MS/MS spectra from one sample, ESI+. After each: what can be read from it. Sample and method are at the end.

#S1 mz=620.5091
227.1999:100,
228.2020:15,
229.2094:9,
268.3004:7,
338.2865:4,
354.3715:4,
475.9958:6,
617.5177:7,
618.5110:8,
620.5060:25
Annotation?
[M+NH4]+ of C34H66O8; a weak lead is CCCCCCCCCCCC(=O)OCCOCCOCCOCCOCCOC(=O)CCCCCCCCCCC or something close to it. Likely class: Fatty Acyls. Confidence 0.53. Elutes at 12.3 min.
Peak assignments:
  227.1999 = C14H27O2+
  268.3004 = C18H38N+
  338.2865 = C24H36N+
  354.3715 = C23H48NO+
  620.5060 = precursor
Structure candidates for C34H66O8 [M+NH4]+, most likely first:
  53% CCCCCCCCCCCC(=O)OCCOCCOCCOCCOCCOC(=O)CCCCCCCCCCC
  47% other

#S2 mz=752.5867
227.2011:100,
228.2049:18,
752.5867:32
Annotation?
[M+NH4]+ of C40H78O11; a weak lead is CCCCCCCCCCCC(=O)OCCOCCOCCOCCOCCOCCOCCOCCOC(=O)CCCCCCCCCCC or something close to it. Confidence 0.66. Elutes at 12.1 min.
Peak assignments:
  227.2011 = C14H27O2+
  752.5867 = precursor
Structure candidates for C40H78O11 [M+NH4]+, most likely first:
  66% CCCCCCCCCCCC(=O)OCCOCCOCCOCCOCCOCCOCCOCCOC(=O)CCCCCCCCCCC
  34% other

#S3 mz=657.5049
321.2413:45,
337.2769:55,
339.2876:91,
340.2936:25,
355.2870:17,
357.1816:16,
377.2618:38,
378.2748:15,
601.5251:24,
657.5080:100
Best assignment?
Formula: undetermined. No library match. Elutes at 13.0 min.

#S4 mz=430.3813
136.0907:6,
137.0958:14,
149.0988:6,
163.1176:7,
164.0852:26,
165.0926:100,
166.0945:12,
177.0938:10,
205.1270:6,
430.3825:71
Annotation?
Ranked ion formulas (unconfirmed): C25H53NO2P+ 0.10. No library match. Elutes at 13.1 min.

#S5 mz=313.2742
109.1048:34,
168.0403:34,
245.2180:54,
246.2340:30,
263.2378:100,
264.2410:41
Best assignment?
Tentative composition C19H37O3+. Elutes at 12.2 min.

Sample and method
Sample origin: Homo sapiens
Mass spectrometer: maXis
Study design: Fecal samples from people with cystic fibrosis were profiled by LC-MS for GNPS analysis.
Clinical group: cystic fibrosis
Material: feces
Title: CF Fecal study
Tags: cystic fibrosis, fecal
